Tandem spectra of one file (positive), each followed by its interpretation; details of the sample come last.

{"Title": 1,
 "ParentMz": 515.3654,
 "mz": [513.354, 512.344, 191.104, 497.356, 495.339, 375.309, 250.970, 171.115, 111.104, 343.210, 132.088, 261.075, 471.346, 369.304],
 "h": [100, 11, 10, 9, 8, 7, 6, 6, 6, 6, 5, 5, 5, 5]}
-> Tentative formulas, best first: C27H51N2O7+ (92% of fragment height). Observed at 618 s.

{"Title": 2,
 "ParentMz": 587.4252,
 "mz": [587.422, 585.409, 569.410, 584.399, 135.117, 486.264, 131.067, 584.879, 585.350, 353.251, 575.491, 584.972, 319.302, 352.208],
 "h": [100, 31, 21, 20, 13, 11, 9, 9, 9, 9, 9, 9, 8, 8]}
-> Neutral losses: H2O to 569.410. Tentative composition C34H60NaO6+. A better scan would help confirm this. Observed at 622 s.

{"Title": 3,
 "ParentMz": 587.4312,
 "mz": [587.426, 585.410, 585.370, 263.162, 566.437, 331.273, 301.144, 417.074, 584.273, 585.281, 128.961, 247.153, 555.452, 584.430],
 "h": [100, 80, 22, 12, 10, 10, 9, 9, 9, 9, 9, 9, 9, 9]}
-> Tentative composition C34H60NaO6+. A better scan would help confirm this. Observed at 624 s.

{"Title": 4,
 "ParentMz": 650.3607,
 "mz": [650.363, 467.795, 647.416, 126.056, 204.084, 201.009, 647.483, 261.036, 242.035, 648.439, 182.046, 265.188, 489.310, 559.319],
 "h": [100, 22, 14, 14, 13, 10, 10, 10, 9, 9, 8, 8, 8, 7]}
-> By mass alone: 126.056 C6H8NO2+. Observed at 632 s.

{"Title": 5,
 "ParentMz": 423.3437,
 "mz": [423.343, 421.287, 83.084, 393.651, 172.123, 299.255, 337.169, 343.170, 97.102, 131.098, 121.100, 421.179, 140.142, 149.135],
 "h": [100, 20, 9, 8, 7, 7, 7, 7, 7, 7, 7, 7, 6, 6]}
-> By mass alone: 140.142 C9H18N+, 97.102 C7H13+, 83.084 C6H11+. Observed at 640 s.

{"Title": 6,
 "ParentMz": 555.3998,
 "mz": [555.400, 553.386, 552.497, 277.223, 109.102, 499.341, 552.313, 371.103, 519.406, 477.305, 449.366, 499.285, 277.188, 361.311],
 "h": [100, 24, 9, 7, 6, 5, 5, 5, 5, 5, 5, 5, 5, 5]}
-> Neutral losses: C4H8 to 499.341. By mass alone: 109.102 C8H13+. Observed at 642 s.

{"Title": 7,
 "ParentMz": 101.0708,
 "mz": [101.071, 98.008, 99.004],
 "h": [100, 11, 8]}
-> Tentative composition C4H9N2O+. Observed at 644 s.

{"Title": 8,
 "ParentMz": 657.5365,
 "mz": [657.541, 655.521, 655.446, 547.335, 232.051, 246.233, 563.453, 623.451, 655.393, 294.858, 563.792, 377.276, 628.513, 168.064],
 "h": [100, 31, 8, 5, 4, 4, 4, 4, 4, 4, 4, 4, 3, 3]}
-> Tentative composition C40H74NaO5+. A better scan would help confirm this. Observed at 666 s.

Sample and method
Source: Mus musculus
Mass spectrometer: maXis
Study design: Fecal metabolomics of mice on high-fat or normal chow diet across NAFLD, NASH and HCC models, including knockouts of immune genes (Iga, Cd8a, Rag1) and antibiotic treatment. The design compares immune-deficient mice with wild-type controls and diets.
This injection: strain: C57Bl/6; antibiotics: ampicillin, vancomycin, neomycin, metronidazole; material: feces; health: NASH, obesity, ABX; time: 6 months; treatment: high-fat diet; method: reverse phase C18, ESI positive, maXis Impact HD; extract: ethanol-water (9:1)
Data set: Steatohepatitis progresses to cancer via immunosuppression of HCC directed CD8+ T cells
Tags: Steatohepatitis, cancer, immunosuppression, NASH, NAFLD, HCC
